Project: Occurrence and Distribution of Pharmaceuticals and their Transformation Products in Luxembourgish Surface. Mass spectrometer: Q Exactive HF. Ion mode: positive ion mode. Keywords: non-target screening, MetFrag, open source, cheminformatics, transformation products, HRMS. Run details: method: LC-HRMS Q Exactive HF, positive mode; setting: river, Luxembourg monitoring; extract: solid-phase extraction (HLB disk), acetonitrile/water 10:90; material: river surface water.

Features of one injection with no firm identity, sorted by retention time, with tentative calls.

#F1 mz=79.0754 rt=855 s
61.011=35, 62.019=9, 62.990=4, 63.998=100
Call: Ion formula probably C3H11O2+. This ion alone may not settle the call.

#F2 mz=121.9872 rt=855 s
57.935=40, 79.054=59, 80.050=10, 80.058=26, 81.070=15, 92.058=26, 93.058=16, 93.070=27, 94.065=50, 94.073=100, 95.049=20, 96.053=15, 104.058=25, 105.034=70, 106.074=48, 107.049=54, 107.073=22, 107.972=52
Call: No annotation.

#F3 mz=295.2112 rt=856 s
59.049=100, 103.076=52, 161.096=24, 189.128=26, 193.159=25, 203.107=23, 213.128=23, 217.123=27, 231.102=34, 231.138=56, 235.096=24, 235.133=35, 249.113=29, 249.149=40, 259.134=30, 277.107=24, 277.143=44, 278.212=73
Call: Ion formula probably C14H31O6+. A better scan would help confirm this.

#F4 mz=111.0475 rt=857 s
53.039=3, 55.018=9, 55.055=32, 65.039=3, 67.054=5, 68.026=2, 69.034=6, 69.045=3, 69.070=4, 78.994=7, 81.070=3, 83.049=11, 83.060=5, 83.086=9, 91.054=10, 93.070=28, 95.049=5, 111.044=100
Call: No confident match or formula.

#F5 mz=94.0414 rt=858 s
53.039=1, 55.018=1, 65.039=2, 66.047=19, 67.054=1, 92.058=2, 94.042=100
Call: Neutral losses: CO to 66.047. By mass alone: 65.039 C5H5+, 53.039 C4H5+.

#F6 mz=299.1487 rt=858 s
69.034=45 [C4H5O+], 107.086=45 [C8H11+ (C8H8N4O2 lost)], 135.081=72 [C9H11O+ (C7H8N4O lost)], 211.112=49, 211.148=41, 225.128=46, 229.123=38, 239.107=62, 239.143=84 [C15H17N3+•], 253.123=72, 253.159=100, 257.117=40 [C14H15N3O2+•], 257.154=37, 271.132=53 [C15H17N3O2+•], 271.170=52, 281.117=53 [C16H15N3O2+•], 281.154=88, 299.146=70
Call: Ion formula probably C16H19N4O2+. A better scan would help confirm this.

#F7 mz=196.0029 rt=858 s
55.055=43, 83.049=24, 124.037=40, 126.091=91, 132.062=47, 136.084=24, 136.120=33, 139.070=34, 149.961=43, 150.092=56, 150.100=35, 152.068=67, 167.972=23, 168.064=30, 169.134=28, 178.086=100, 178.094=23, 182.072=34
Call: Likely iron adduct ion: FeC4H12O5+. A better scan would help confirm this.

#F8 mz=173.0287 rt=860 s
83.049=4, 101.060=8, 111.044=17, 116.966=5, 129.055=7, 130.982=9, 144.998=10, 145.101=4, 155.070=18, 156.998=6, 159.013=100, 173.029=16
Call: Neutral losses: C2H4 to 144.998. By mass alone: 111.044 C6H7O2+, 101.060 C5H9O2+.

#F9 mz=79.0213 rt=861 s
61.011=22 [C2H5S+ (H2O lost)], 62.019=5, 62.990=2, 63.998=64, 79.021=100 [C2H7OS+ precursor]
Call: Dimethyl sulfoxide, C[S+](C)[O-]; C2H6OS, [M+H]+. No standard was run.
Candidates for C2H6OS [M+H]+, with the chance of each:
- 0.90 Dimethyl sulfoxide, C[S+](C)[O-]
- 0.10 something else

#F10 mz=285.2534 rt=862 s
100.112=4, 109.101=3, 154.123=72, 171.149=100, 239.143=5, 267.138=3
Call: By mass alone: 171.149 C9H19N2O+, 154.123 C9H16NO+. Candidate ion formulas, none certain: C16H33N2O2+ 0.29.

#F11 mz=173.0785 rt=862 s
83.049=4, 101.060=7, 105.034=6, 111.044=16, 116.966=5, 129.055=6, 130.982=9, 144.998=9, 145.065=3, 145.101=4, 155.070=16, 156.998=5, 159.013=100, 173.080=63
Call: Ion formula probably C6H14NaO4+. This ion alone may not settle the call.

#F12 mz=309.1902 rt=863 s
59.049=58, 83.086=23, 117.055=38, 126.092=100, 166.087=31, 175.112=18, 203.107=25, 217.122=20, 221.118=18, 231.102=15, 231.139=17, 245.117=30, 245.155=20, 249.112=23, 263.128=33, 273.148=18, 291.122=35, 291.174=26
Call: Ion formula probably C14H29O7+. A better scan would help confirm this.

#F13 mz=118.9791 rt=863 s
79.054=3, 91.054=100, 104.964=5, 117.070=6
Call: Unknown.

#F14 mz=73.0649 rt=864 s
55.055=100 [C4H7+ (H2O lost)], 58.042=4, 73.065=51 [C4H9O+ precursor]
Call: C4H9O+; most likely C4H8O as [M+H]+. No structure assigned. Likely class: Organooxygen compounds.
Candidates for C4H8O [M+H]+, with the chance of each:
- 0.47 Butanone, CCC(C)=O
- 0.11 2-methylpropanal, CC(C)C=O
- 0.42 something else

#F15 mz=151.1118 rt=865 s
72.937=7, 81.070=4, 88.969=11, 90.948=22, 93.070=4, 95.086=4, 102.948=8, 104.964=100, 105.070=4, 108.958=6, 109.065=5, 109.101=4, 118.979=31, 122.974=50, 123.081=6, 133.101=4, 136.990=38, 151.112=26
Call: Ion formula probably C10H15O+. Much of the strong signal is not assigned to this ion.
